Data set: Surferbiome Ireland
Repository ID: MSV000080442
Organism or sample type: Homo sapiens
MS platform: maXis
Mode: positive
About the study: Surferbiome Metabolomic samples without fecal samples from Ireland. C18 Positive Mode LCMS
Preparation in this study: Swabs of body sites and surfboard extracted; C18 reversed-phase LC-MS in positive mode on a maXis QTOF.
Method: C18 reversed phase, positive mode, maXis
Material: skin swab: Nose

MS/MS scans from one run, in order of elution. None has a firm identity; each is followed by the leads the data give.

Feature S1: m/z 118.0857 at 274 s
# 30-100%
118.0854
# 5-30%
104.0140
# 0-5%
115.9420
Ion formula probably C5H12NO2+. A better scan would help confirm this.

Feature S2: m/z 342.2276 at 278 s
# 30-100%
163.0756 [C10H11O2+] / 342.2278 [C18H32NO5+ (precursor)]
# 5-30%
105.0340 [C7H5O+] / 137.0964 [C9H13O+] / 154.1223 [C9H16NO+] / 164.0765 / 170.1181 [C9H16NO2+] / 172.1329 [C9H18NO2+] / 264.1919 / 280.2236 / 298.2398 / 309.2015 / 324.2202 / 325.2065
Ion formula probably C18H32NO5+. Estimated probability 0.82.

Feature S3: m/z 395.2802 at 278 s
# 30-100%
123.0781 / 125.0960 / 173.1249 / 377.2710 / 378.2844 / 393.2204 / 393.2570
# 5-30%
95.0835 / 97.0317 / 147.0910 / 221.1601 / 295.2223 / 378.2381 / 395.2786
Ion formula probably C23H39O5+. Some main peaks are unassigned, so the spectrum may be mixed.

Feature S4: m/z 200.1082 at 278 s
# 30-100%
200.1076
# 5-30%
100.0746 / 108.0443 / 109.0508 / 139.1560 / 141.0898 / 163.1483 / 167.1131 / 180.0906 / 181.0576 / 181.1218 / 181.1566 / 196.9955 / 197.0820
Ion formula probably C13H14NO+. A better scan would help confirm this.

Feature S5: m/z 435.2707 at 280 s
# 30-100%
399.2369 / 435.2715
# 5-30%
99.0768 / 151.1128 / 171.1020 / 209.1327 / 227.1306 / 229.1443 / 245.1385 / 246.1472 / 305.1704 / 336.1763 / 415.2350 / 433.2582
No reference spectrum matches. Formula: undetermined. Low-mass fragments fit 171.1020 C9H15O3+.

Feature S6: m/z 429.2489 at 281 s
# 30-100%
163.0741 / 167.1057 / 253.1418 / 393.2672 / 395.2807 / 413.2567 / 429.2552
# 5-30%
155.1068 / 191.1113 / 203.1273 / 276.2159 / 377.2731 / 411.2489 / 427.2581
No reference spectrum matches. Formula: undetermined.

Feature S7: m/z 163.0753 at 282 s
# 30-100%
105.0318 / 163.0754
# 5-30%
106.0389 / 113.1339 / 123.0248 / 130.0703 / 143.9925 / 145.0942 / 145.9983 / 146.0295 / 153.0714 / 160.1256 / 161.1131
Likely formula C10H10O2 ([M+H]+, ion C10H11O2+). Some main peaks are unassigned, so the spectrum may be mixed.

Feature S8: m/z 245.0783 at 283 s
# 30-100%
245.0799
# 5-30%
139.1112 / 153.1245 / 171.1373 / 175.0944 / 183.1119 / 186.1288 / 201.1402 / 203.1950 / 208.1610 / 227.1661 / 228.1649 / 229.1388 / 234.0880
Ion formula probably C12H14NaO4+. A better scan would help confirm this.

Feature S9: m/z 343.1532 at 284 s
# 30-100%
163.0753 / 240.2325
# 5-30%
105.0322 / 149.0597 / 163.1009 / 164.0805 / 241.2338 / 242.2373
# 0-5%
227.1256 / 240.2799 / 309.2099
Ion formula probably C20H23O5+. Some main peaks are unassigned, so the spectrum may be mixed.

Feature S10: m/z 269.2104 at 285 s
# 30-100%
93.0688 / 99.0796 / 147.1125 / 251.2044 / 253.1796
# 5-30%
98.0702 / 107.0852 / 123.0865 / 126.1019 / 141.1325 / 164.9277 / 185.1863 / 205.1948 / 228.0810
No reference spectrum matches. Formula: undetermined. Mass differences fit CH2O2 + H2O to 205.1948. Low-mass fragments fit 107.0852 C8H11+.

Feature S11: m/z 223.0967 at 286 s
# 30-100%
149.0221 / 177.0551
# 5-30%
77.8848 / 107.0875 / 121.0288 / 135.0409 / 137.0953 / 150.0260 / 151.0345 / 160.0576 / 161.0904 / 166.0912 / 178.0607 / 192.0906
Composition C12H15O4+; not identified further. A better scan would help confirm this.

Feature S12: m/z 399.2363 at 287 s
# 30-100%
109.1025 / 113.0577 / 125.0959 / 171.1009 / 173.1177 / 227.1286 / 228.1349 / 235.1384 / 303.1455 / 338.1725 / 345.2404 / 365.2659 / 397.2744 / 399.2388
Ion formula probably C21H35O7+. A better scan would help confirm this. Some main peaks are unassigned, so the spectrum may be mixed.

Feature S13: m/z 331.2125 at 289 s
# 30-100%
149.0600 [C9H9O2+] / 189.1119 [C9H17O4+]
# 5-30%
97.1018 [C7H13+] / 105.0338 [C7H5O+] / 125.0972 / 143.1048 / 150.0630 / 171.1037
# 0-5%
95.0842 / 279.1961 / 297.2129 / 313.2011 [C17H29O5+ (loss of H2O)]
Ion formula probably C17H31O6+. Another ion of the same compound would help confirm this. Estimated probability 0.76.

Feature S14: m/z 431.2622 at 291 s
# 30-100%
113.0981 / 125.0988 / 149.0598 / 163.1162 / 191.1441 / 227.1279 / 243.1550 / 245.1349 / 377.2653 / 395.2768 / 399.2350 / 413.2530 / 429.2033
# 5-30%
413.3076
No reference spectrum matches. Formula: undetermined. Mass differences fit CH4O to 399.2350.

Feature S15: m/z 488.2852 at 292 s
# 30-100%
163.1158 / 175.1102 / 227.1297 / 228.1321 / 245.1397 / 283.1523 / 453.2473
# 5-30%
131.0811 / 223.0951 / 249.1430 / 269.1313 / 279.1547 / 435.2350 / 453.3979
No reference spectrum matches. Formula: undetermined. Mass differences fit H2O + NH3 to 453.2473. Low-mass fragments fit 131.0811 C5H11N2O2+.

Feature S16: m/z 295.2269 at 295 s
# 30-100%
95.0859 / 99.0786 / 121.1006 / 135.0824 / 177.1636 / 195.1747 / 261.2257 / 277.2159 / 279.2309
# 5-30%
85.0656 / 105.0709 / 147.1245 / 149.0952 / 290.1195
Composition C18H31O3+; not identified further. Some main peaks are unassigned, so the spectrum may be mixed.

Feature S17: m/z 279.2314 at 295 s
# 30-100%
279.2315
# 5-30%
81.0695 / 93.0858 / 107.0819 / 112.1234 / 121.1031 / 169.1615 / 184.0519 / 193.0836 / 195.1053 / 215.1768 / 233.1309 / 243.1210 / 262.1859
Composition C18H31O2+; not identified further. A better scan would help confirm this. Some main peaks are unassigned, so the spectrum may be mixed.

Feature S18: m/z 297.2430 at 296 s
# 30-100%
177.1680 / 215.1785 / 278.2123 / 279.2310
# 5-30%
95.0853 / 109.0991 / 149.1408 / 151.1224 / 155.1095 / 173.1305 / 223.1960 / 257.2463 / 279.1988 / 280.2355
Composition C18H33O3+; not identified further. Some main peaks are unassigned, so the spectrum may be mixed.

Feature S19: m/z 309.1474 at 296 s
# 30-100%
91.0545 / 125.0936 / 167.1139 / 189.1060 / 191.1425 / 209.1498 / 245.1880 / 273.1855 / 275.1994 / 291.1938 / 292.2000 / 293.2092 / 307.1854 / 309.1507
Ion formula probably C20H21O3+. A better scan would help confirm this. Some main peaks are unassigned, so the spectrum may be mixed.

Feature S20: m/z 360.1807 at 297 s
# 30-100%
163.0751 [C10H11O2+]
# 5-30%
91.0526 / 105.0338 [C7H5O+] / 108.0896 / 137.0604 [C8H9O2+] / 164.0803 / 207.1020 [C12H15O3+] / 223.1752 / 244.1854 / 287.1545 / 307.2572 / 322.2191 / 341.2040 / 342.1996
Ion formula probably C20H26NO5+. Estimated probability 0.81.

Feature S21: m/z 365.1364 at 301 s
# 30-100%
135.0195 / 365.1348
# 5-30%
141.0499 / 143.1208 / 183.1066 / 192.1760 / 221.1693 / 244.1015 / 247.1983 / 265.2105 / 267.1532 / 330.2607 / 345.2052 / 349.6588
Ion formula probably C20H22NaO5+. Another ion of the same compound would help confirm this.

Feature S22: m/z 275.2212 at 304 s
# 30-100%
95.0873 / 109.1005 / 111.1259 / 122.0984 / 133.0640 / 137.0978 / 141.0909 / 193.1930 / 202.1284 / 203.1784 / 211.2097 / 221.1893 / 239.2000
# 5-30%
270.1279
Ion formula probably C15H31O4+. Some main peaks are unassigned, so the spectrum may be mixed.

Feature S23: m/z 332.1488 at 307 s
# 30-100%
149.0590 [C9H9O2+]
# 5-30%
105.0320 / 150.0613 / 189.1122 [C9H17O4+] / 279.2305 / 297.2415
# 0-5%
253.2170
Ion formula probably C18H22NO5+. Estimated probability 0.59.

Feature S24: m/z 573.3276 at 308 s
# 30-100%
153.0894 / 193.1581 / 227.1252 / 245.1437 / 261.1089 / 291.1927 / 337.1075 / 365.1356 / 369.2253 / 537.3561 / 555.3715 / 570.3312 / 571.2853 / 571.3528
Ion formula probably C29H49O11+. Another ion of the same compound would help confirm this. Some main peaks are unassigned, so the spectrum may be mixed.

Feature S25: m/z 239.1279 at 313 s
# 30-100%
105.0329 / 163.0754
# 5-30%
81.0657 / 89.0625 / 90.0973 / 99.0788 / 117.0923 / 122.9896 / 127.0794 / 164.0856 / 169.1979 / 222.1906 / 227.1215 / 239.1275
Likely formula C13H18O4 ([M+H]+, ion C13H19O4+).

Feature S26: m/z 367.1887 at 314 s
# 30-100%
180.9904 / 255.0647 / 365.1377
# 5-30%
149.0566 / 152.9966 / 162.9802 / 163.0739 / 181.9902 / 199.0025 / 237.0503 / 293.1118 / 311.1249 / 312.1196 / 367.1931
Ion formula probably C16H32O7P+. A better scan would help confirm this.

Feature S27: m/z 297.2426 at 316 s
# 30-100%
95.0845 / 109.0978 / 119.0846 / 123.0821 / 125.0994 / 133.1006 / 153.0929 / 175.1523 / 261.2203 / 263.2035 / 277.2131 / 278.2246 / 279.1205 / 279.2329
Composition C18H33O3+; not identified further. Some main peaks are unassigned, so the spectrum may be mixed.

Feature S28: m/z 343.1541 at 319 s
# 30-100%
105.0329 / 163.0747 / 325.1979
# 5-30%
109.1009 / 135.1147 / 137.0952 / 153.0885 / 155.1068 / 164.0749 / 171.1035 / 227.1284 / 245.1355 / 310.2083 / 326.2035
[M+H]+ of C20H22O5; a weak lead is Di(propylene glycol) dibenzoate, CC(COCC(C)OC(=O)c1ccccc1)OC(=O)c1ccccc1 or something close to it. Some main peaks are unassigned, so the spectrum may be mixed.

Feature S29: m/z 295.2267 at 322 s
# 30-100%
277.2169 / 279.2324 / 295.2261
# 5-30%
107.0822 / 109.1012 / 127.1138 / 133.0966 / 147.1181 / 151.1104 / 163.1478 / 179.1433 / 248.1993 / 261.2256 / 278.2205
Composition C18H31O3+; not identified further.
